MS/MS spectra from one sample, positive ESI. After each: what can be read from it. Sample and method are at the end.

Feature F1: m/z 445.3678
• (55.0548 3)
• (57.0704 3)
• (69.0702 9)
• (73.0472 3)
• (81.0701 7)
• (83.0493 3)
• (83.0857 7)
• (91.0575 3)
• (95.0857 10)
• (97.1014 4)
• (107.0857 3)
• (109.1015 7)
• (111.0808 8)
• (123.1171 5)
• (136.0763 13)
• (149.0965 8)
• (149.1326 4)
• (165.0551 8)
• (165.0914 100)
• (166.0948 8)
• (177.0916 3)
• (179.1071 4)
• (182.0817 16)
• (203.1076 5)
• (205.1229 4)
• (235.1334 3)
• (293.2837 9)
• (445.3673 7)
Likely formula C29H48O3 ([M+H]+, ion C29H49O3+). Class: Prenol lipids. RT = 6.4 min.
Structure candidates for C29H48O3 [M+H]+, most likely first: 0.06 Cc1c(C)c2c(c(C)c1O)CC(=O)C(C)(CCCC(C)CCCC(C)CCCC(C)C)O2 | 0.03 Cc1c(C)c2c(c(C)c1O)CCC(C)(CCCC(C)CCCC(C)CCCC(C)C=O)O2 (in silico) | 0.03 Cc1c(C)c2c(c(C)c1O)CCC(C)(C(=O)CCC(C)CCCC(C)CCCC(C)C)O2 (in silico) | 0.88 not listed
Annotated peaks: 69.0702 = C5H9+ | 81.0701 = C6H9+ | 83.0857 = C6H11+ | 95.0857 = C7H11+ | 109.1015 = C8H13+ | 111.0808 = C7H11O+ | 123.1171 = C9H15+ | 149.0965 = C10H13O+ | 165.0551 = C9H9O3+ | 165.0914 = C10H13O2+ | 179.1071 = C11H15O2+ | 203.1076 = C13H15O2+ | 205.1229 = C13H17O2+ | 293.2837 = C20H37O+ (loss of C9H12O2) | 445.3673 = C29H49O3+ (precursor)

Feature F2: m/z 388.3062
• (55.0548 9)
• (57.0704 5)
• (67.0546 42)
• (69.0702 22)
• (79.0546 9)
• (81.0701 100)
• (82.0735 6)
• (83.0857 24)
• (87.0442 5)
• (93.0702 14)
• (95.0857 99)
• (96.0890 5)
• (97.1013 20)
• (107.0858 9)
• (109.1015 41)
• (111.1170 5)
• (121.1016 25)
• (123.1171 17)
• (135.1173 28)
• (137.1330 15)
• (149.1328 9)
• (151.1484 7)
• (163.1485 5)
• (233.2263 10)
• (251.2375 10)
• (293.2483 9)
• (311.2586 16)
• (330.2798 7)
[M+NH4]+ of C21H38O5; a weak lead is 1,4r-diacetoxy-2r-hydroxy-n-heptadeca-16-ene, C=CCCCCCCCCCCCC(CC(O)COC(C)=O)OC(C)=O or something close to it. Class: Fatty Acyls. RT = 6.4 min.
Structure candidates for C21H38O5 [M+NH4]+, most likely first: 0.23 1,4r-diacetoxy-2r-hydroxy-n-heptadeca-16-ene, C=CCCCCCCCCCCCC(CC(O)COC(C)=O)OC(C)=O | 0.10 1,2r-diacetoxy-4r-hydroxy-n-heptadeca-16-ene, C=CCCCCCCCCCCCC(O)CC(COC(C)=O)OC(C)=O | 0.06 [(2R,4R)-2-acetyloxy-1-hydroxyheptadec-16-en-4-yl] acetate, C=CCCCCCCCCCCCC(CC(CO)OC(C)=O)OC(C)=O | 0.61 not listed
Annotated peaks: 55.0548 = C4H7+ | 57.0704 = C4H9+ | 67.0546 = C5H7+ | 69.0702 = C5H9+ | 79.0546 = C6H7+ | 81.0701 = C6H9+ | 83.0857 = C6H11+ | 87.0442 = C4H7O2+ | 93.0702 = C7H9+ | 95.0857 = C7H11+ | 97.1013 = C7H13+ | 107.0858 = C8H11+ | 109.1015 = C8H13+ | 111.1170 = C8H15+ | 121.1016 = C9H13+ | 123.1171 = C9H15+ | 135.1173 = C10H15+ | 137.1330 = C10H17+ | 149.1328 = C11H17+ | 151.1484 = C11H19+ | 163.1485 = C12H19+ | 251.2375 = C17H31O+ (loss of C4H11NO4) | 293.2483 = C19H33O2+ (loss of C2H9NO3) | 311.2586 = C19H35O3+ (loss of C2H7NO2)

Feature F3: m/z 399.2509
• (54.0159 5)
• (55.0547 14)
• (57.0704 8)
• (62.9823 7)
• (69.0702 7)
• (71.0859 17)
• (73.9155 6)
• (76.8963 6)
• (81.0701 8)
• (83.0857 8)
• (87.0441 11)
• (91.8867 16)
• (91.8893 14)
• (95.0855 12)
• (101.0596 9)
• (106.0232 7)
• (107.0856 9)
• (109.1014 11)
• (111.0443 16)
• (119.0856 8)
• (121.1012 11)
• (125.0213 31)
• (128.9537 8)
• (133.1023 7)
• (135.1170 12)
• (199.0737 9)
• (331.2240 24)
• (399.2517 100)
Small ions: 135.1170 C10H15+, 121.1012 C9H13+, 119.0856 C9H11+, 111.0443 C6H7O2+, 109.1014 C8H13+, 107.0856 C8H11+, 101.0596 C5H9O2+, 95.0855 C7H11+, 87.0441 C4H7O2+, 83.0857 C6H11+, 81.0701 C6H9+, 71.0859 C5H11+, 69.0702 C5H9+, 57.0704 C4H9+, 55.0547 C4H7+. No formula scored well. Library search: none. RT = 6.4 min

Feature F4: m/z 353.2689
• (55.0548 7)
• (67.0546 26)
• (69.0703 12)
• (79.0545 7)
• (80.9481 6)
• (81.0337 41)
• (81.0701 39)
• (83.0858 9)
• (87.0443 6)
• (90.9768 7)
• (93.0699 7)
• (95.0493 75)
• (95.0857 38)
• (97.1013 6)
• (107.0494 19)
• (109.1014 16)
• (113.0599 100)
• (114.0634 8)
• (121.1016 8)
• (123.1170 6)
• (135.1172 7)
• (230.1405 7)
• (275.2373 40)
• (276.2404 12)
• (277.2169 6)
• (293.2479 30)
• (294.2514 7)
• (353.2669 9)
[M+H]+ of C21H36O4; a weak lead is Persenone C, CCC=CCCCCCCCCCC=CC(=O)CC(O)COC(C)=O or something close to it. RT = 6.4 min.
Structure candidates for C21H36O4 [M+H]+, most likely first: 0.54 Persenone C, CCC=CCCCCCCCCCC=CC(=O)CC(O)COC(C)=O | 0.46 not listed
Annotated peaks: 55.0548 = C4H7+ | 67.0546 = C5H7+ | 69.0703 = C5H9+ | 79.0545 = C6H7+ | 81.0337 = C5H5O+ | 81.0701 = C6H9+ | 83.0858 = C6H11+ | 87.0443 = C4H7O2+ | 93.0699 = C7H9+ | 95.0493 = C6H7O+ | 95.0857 = C7H11+ | 97.1013 = C7H13+ | 107.0494 = C7H7O+ | 109.1014 = C8H13+ | 113.0599 = C6H9O2+ | 121.1016 = C9H13+ | 123.1170 = C9H15+ | 135.1172 = C10H15+ | 275.2373 = C19H31O+ (loss of C2H6O3) | 277.2169 = C18H29O2+ (loss of C3H8O2) | 293.2479 = C19H33O2+ (loss of C2H4O2) | 353.2669 = C21H37O4+ (precursor)

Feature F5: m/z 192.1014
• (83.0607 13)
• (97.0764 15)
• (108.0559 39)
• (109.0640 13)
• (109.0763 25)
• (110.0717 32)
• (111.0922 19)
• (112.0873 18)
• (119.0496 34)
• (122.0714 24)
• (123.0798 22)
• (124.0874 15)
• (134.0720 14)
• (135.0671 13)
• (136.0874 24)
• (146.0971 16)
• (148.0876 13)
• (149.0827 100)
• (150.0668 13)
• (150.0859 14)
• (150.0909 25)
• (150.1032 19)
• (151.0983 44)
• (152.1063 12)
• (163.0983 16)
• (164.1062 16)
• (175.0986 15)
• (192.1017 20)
Precursor loses CO to 164.1062, C2H2O to 150.0909, CH2O2 to 146.0971. Small ions: 163.0983 C8H11N4+, 151.0983 C7H11N4+, 150.1032 C8H12N3+, 149.0827 C7H9N4+, 148.0876 C8H10N3+, 146.0971 C10H12N+, 136.0874 C7H10N3+, 135.0671 C6H7N4+, 134.0720 C7H8N3+, 124.0874 C6H10N3+, 122.0714 C6H8N3+, 112.0873 C5H10N3+, 111.0922 C6H11N2+, 97.0764 C5H9N2+, 83.0607 C4H7N2+. No formula scored well. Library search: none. RT = 6.6 min

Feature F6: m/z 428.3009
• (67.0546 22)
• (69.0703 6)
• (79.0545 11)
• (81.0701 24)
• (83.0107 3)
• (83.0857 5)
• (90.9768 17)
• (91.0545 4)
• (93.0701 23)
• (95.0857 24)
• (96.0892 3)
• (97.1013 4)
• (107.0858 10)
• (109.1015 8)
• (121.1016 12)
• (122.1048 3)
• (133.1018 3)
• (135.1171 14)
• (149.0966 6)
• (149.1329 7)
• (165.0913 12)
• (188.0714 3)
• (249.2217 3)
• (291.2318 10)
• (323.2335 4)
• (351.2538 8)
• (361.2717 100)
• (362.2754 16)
Likely formula C23H38O6 ([M+NH4]+, ion C23H42NO6+). Class: Fatty Acyls. RT = 6.4 min.
Annotated peaks: 67.0546 = C5H7+ | 69.0703 = C5H9+ | 79.0545 = C6H7+ | 81.0701 = C6H9+ | 83.0857 = C6H11+ | 91.0545 = C7H7+ | 93.0701 = C7H9+ | 95.0857 = C7H11+ | 97.1013 = C7H13+ | 107.0858 = C8H11+ | 109.1015 = C8H13+ | 121.1016 = C9H13+ | 135.1171 = C10H15+ | 149.0966 = C10H13O+ | 149.1329 = C11H17+ | 165.0913 = C10H13O2+ | 291.2318 = C19H31O2+ (loss of C4H11NO4) | 351.2538 = C21H35O4+ (loss of C2H7NO2)

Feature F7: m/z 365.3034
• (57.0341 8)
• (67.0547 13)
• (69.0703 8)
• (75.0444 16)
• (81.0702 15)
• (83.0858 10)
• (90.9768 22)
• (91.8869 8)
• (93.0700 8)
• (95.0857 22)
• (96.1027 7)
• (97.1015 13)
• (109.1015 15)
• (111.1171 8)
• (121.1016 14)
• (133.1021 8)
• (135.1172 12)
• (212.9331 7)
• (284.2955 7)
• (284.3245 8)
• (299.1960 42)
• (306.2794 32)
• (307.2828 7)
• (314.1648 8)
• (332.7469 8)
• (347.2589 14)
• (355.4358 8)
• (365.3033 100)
Small ions: 135.1172 C10H15+, 133.1021 C10H13+, 121.1016 C9H13+, 111.1171 C8H15+, 109.1015 C8H13+, 97.1015 C7H13+, 95.0857 C7H11+, 93.0700 C7H9+, 83.0858 C6H11+, 81.0702 C6H9+, 75.0444 C3H7O2+, 69.0703 C5H9+, 67.0547 C5H7+, 57.0341 C3H5O+. No formula scored well. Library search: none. RT = 6.5 min

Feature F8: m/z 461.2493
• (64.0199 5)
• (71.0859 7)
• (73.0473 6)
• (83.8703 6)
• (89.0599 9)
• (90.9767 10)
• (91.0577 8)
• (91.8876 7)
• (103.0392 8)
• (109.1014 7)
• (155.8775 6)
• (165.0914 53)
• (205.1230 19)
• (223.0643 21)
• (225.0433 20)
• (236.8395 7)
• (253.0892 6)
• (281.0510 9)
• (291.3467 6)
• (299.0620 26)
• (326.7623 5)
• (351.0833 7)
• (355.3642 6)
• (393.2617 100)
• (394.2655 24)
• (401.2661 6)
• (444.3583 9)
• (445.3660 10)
Small ions: 109.1014 C8H13+, 103.0392 C4H7O3+, 89.0599 C4H9O2+, 71.0859 C5H11+. No formula scored well. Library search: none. RT = 6.4 min

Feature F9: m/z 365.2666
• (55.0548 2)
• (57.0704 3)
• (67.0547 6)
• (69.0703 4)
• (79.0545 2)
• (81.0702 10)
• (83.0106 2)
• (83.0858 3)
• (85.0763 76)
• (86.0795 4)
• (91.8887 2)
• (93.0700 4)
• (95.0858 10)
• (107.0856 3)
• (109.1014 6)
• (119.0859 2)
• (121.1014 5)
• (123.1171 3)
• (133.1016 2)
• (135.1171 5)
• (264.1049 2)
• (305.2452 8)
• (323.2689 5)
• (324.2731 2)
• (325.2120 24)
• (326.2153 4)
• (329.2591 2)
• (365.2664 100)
The ion is C20H38NaO4+. Another ion of the same compound would help confirm this. RT = 6.6 min

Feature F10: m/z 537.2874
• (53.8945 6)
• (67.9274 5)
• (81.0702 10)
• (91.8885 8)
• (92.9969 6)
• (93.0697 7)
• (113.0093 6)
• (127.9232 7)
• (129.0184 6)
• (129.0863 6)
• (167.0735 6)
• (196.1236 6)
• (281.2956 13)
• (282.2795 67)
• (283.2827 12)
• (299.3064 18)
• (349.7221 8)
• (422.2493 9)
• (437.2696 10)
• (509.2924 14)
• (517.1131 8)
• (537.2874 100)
Precursor loses CO to 509.2924. Small ions: 93.0697 C7H9+, 81.0702 C6H9+. No formula scored well. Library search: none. RT = 6.6 min

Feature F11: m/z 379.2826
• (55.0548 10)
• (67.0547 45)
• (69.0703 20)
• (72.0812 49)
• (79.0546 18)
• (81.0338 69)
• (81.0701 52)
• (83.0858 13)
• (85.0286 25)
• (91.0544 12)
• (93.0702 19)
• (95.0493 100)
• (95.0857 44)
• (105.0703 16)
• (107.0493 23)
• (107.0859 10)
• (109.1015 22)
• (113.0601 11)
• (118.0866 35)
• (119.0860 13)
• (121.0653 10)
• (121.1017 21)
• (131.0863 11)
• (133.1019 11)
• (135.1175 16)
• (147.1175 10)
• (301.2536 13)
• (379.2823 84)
Small ions: 147.1175 C11H15+, 135.1175 C10H15+, 133.1019 C10H13+, 131.0863 C10H11+, 121.1017 C9H13+, 121.0653 C8H9O+, 119.0860 C9H11+, 118.0866 C5H12NO2+, 113.0601 C6H9O2+, 109.1015 C8H13+, 107.0859 C8H11+, 107.0493 C7H7O+, 105.0703 C8H9+, 95.0857 C7H11+, 95.0493 C6H7O+, 93.0702 C7H9+, 91.0544 C7H7+, 85.0286 C4H5O2+, 83.0858 C6H11+, 81.0701 C6H9+, 81.0338 C5H5O+, 79.0546 C6H7+, 72.0812 C4H10N+, 69.0703 C5H9+, 67.0547 C5H7+, 55.0548 C4H7+. No formula scored well. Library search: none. RT = 6.4 min

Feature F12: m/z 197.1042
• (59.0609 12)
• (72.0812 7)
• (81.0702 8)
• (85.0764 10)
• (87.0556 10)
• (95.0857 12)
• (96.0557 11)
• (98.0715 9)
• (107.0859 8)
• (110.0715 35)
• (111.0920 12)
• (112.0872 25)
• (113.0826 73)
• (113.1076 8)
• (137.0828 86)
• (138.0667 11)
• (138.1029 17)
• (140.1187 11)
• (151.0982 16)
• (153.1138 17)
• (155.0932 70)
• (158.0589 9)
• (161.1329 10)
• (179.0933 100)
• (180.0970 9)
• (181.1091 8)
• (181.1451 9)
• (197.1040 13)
Likely formula C8H12N4O2 ([M+H]+, ion C8H13N4O2+). RT = 6.6 min.
Annotated peaks: 59.0609 = C2H7N2+ (loss of C6H6N2O2) | 72.0812 = C4H10N+ (loss of C4H3N3O2) | 81.0702 = C6H9+ (loss of C2H4N4O2) | 85.0764 = C4H9N2+ (loss of C4H4N2O2) | 87.0556 = C3H7N2O+ (loss of C5H6N2O) | 96.0557 = C4H6N3+ (loss of C4H7NO2) | 98.0715 = C4H8N3+ (loss of C4H5NO2) | 110.0715 = C5H8N3+ (loss of C3H5NO2) | 111.0920 = C6H11N2+ (loss of C2H2N2O2) | 112.0872 = C5H10N3+ (loss of C3H3NO2) | 113.0826 = C4H9N4+ (loss of C4H4O2) | 113.1076 = C6H13N2+ (loss of C2N2O2) | 137.0828 = C6H9N4+ (loss of C2H4O2) | 138.0667 = C6H8N3O+ (loss of C2H5NO) | 138.1029 = C7H12N3+ (loss of CHNO2) | 151.0982 = C7H11N4+ (loss of CH2O2) | 153.1138 = C7H13N4+ (loss of CO2) | 155.0932 = C6H11N4O+ (loss of C2H2O) | 179.0933 = C8H11N4O+ (loss of H2O) | 197.1040 = C8H13N4O2+ (precursor)

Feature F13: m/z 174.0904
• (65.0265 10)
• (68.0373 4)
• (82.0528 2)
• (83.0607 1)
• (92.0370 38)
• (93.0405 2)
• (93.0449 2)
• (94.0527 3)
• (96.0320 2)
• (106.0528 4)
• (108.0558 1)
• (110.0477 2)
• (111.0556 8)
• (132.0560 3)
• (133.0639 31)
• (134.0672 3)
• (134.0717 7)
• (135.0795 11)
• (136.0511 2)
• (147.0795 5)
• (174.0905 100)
Precursor loses HCN to 147.0795. Small ions: 134.0717 C7H8N3+, 132.0560 C7H6N3+. No formula scored well. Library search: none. RT = 6.5 min

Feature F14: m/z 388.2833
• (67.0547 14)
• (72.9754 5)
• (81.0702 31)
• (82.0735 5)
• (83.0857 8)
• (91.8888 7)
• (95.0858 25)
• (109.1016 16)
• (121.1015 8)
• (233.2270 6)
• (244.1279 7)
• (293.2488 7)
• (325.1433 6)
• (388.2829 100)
Likely formula C22H39NO3 ([M+Na]+, ion C22H39NNaO3+). Class: Fatty Acyls. Another ion of the same compound would help confirm this. RT = 6.4 min.
Annotated peaks: 67.0547 = C5H7+ | 81.0702 = C6H9+ | 83.0857 = C6H11+ | 95.0858 = C7H11+ | 109.1016 = C8H13+ | 121.1015 = C9H13+ | 233.2270 = C17H29+ (loss of C5H10NNaO3) | 293.2488 = C19H33O2+ (loss of C3H6NNaO) | 388.2829 = C22H39NNaO3+ (precursor)

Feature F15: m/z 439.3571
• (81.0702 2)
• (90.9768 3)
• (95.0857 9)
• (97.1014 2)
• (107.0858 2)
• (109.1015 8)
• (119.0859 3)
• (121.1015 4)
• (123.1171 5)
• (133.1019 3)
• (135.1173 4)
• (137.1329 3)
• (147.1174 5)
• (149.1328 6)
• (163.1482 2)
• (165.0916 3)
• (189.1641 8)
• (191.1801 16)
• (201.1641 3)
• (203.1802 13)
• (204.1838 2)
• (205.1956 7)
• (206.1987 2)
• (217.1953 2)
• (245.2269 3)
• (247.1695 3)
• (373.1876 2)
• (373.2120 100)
The ion is C30H47O2+. Much of the strong signal is not assigned to this ion. RT = 6.5 min

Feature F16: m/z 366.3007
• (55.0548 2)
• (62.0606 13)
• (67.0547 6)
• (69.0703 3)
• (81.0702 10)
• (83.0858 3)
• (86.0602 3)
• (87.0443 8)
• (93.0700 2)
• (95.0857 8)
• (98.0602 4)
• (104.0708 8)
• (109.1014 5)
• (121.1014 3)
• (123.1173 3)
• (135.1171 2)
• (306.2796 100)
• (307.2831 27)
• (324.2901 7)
Likely formula C22H39NO3 ([M+H]+, ion C22H40NO3+). Class: Fatty Acyls. RT = 6.4 min.
Structure candidates for C22H39NO3 [M+H]+, most likely first: 0.22 CCCCCC=CCC=CCCCCCCCC(=O)NCCOC(C)=O (in silico) | 0.78 not listed
Annotated peaks: 62.0606 = C2H8NO+ | 67.0547 = C5H7+ | 81.0702 = C6H9+ | 87.0443 = C4H7O2+ | 95.0857 = C7H11+ | 98.0602 = C5H8NO+ | 104.0708 = C4H10NO2+ | 109.1014 = C8H13+ | 306.2796 = C20H36NO+ (loss of C2H4O2) | 324.2901 = C20H38NO2+ (loss of C2H2O)

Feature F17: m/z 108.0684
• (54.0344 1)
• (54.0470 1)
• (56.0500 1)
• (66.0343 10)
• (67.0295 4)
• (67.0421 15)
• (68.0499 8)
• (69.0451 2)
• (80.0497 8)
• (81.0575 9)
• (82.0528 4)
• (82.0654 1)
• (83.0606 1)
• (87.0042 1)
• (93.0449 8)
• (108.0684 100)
Precursor loses HCN to 81.0575. Small ions: 93.0449 C5H5N2+, 80.0497 C5H6N+, 69.0451 C3H5N2+, 68.0499 C4H6N+, 67.0295 C3H3N2+, 66.0343 C4H4N+. No formula scored well. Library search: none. RT = 6.5 min

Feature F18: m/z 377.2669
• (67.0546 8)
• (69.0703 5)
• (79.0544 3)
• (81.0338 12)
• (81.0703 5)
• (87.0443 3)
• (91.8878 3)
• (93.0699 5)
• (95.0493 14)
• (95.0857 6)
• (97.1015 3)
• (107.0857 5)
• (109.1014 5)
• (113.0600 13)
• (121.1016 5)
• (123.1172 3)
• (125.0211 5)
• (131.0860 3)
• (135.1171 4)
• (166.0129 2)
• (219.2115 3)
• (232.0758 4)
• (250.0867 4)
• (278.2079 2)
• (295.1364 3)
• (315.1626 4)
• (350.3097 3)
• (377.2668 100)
Likely formula C21H38O4 ([M+Na]+, ion C21H38NaO4+). RT = 6.6 min.
Annotated peaks: 67.0546 = C5H7+ | 69.0703 = C5H9+ | 79.0544 = C6H7+ | 81.0338 = C5H5O+ | 81.0703 = C6H9+ | 87.0443 = C4H7O2+ | 93.0699 = C7H9+ | 95.0493 = C6H7O+ | 95.0857 = C7H11+ | 97.1015 = C7H13+ | 107.0857 = C8H11+ | 109.1014 = C8H13+ | 113.0600 = C6H9O2+ | 121.1016 = C9H13+ | 123.1172 = C9H15+ | 125.0211 = C4H6NaO3+ | 131.0860 = C10H11+ | 135.1171 = C10H15+ | 219.2115 = C16H27+ (loss of C5H11NaO4) | 377.2668 = C21H38NaO4+ (precursor)

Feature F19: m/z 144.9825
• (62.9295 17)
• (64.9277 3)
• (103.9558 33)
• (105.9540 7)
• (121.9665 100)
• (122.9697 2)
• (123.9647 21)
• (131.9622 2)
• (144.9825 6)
Reads as inorganic or metal-containing ion. RT = 6.5 min

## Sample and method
Acquired on: maXis II
Run type: standard
Project: Foodomics - Workshop Dataset
Keywords: Foodomics
MassIVE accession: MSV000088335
